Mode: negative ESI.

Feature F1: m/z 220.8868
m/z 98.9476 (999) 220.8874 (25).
Reads as inorganic or metal-containing ion. This scan alone may not settle the call. Estimated probability 0.78. RT = 957 s Collision energy 40.

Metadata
Species: Mus musculus
Acquired on: Thermo Q Exactive Plus Orbitrap
Preparation in this study: Heart tissue two-phase lipid extraction, dried and resuspended in acetonitrile/isopropanol/water. CSH C18 UHPLC, Q Exactive Plus, positive and negative ESI, full MS plus data-dependent MS/MS.
Method: negative ion mode, reversed phase C18
Genotype: Fgf21 floxed control (wild type)
Material: heart
Treatment: transverse aortic constriction
Time: 3 days post-surgery
Dataset: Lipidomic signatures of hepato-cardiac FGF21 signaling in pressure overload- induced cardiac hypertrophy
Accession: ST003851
